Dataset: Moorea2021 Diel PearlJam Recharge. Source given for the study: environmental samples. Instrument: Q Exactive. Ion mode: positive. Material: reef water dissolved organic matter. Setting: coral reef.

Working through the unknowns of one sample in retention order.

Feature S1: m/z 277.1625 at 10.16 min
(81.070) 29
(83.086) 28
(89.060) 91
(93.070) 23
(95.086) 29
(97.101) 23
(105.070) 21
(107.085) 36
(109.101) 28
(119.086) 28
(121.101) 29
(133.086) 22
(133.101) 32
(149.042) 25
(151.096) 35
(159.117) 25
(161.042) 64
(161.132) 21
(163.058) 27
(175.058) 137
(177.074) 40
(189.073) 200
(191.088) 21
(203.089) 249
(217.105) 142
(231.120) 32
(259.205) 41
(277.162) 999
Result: Tentative composition C17H25OS+. This scan alone may not settle the call.
Annotated peaks: 277.162: precursor | 231.120: C15H19S+ (C2H6O lost) | 217.105: C14H17S+ (C3H8O lost) | 203.089: C13H15S+ (C4H10O lost) | 191.088: C12H15S+ (C5H10O lost) | 189.073: C12H13S+ (C5H12O lost) | 177.074: C11H13S+ | 175.058: C11H11S+ | 163.058: C10H11S+ | 161.132: C12H17+ | 161.042: C10H9S+ | 159.117: C12H15+ | 149.042: C9H9S+ | 133.101: C10H13+ | 121.101: C9H13+ | 119.086: C9H11+ | 109.101: C8H13+ | 107.085: C8H11+ | 105.070: C8H9+ | 97.101: C7H13+ | 95.086: C7H11+ | 93.070: C7H9+ | 83.086: C6H11+ | 81.070: C6H9+

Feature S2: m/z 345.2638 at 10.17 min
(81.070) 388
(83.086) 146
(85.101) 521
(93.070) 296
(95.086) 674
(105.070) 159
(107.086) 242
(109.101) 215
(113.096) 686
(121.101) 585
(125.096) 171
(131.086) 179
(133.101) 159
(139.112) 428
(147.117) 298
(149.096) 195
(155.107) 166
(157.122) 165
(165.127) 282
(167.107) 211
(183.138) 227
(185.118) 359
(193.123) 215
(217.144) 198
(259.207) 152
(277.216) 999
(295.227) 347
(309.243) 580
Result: A weak lead: FA 18:1;O3 methyl ester, C19H36O5, [M+H]+.
Annotated peaks: 309.243: C19H33O3+ (2 H2O lost) | 295.227: C18H31O3+ (CH6O2 lost) | 277.216: C18H29O2+ (CH8O3 lost) | 259.207: C18H27O+ (CH10O4 lost) | 217.144: C11H21O4+ | 185.118: C10H17O3+ | 183.138: C11H19O2+ | 167.107: C10H15O2+ | 165.127: C11H17O+ | 157.122: C9H17O2+ | 155.107: C9H15O2+ | 149.096: C10H13O+ | 147.117: C11H15+ | 139.112: C9H15O+ | 133.101: C10H13+ | 131.086: C10H11+ | 125.096: C8H13O+ | 121.101: C9H13+ | 113.096: C7H13O+ | 109.101: C8H13+ | 107.086: C8H11+ | 105.070: C8H9+ | 95.086: C7H11+ | 93.070: C7H9+ | 85.101: C6H13+ | 83.086: C6H11+ | 81.070: C6H9+

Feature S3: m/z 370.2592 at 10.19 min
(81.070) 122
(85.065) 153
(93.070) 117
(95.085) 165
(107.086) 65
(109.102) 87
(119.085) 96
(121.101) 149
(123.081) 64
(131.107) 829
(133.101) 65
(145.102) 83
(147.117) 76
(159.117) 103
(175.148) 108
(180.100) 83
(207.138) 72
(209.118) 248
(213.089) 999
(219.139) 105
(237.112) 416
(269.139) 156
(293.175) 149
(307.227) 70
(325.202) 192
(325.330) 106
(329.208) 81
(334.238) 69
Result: Ion C20H36NO5+, likely [M+NH4]+ of C20H32O5; structure open.
Annotated peaks: 334.238: C20H32NO3+ (2 H2O lost) | 325.202: C18H29O5+ (C2H7N lost) | 307.227: C19H31O3+ (CH5NO2 lost) | 293.175: C17H25O4+ (C3H11NO lost) | 269.139: C14H21O5+ | 209.118: C12H17O3+ | 207.138: C13H19O2+ | 175.148: C13H19+ | 159.117: C12H15+ | 147.117: C11H15+ | 145.102: C11H13+ | 133.101: C10H13+ | 131.107: C7H15O2+ | 123.081: C8H11O+ | 121.101: C9H13+ | 119.085: C9H11+ | 109.102: C8H13+ | 107.086: C8H11+ | 95.085: C7H11+ | 93.070: C7H9+ | 85.065: C5H9O+ | 81.070: C6H9+
